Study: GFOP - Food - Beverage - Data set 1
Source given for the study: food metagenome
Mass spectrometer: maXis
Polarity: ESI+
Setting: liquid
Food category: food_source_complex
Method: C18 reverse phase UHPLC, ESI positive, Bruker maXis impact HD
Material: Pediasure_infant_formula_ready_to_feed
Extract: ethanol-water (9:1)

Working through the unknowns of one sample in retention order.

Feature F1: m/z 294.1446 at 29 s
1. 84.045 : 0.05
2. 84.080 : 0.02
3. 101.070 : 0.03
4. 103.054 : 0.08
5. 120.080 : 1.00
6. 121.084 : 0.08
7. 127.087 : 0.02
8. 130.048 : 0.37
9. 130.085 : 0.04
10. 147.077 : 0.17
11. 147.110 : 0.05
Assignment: Likely Phe-Gln, NC(=O)CCC(NC(=O)C(N)Cc1ccccc1)C(=O)O or a close isomer (C14H19N3O4, [M+H]+). Class: Carboxylic acids and derivatives.
Ranked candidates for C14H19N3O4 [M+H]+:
  Phe-Gln, NC(=O)CCC(NC(=O)C(N)Cc1ccccc1)C(=O)O 0.72
  none of these 0.28
Peak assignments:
  84.045: C4H6NO+
  103.054: C8H7+
  120.080: C8H10N+
  130.048: C5H8NO3+
  147.077: C5H11N2O3+

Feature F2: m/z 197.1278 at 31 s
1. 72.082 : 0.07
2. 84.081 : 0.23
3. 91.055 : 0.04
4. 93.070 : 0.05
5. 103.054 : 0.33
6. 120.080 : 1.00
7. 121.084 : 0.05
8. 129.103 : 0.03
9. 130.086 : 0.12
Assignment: Tentatively Methyl l-phenylalaninate, COC(=O)C(N)Cc1ccccc1 or a related isomer (C10H13NO2, [M+NH4]+).
Ranked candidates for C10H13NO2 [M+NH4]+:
  Methyl l-phenylalaninate, COC(=O)C(N)Cc1ccccc1 0.43
  N-(2-hydroxy-2-phenylethyl)acetamide, CC(=O)NCC(O)c1ccccc1 0.04
  none of these 0.53
Peak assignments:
  84.081: C5H10N+
  93.070: C7H9+
  103.054: C8H7+ loss of C2H10N2O2
  120.080: C8H10N+ loss of C2H7NO2
  130.086: C6H12NO2+ loss of C4H5N

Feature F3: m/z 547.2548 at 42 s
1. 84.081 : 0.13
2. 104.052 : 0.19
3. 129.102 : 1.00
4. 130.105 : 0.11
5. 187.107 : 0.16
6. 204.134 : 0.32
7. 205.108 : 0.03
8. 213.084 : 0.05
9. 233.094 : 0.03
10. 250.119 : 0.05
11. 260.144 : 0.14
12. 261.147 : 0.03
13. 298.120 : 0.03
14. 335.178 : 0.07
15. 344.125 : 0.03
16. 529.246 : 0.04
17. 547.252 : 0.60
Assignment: By mass alone: 129.102 C6H13N2O+, 84.081 C5H10N+.
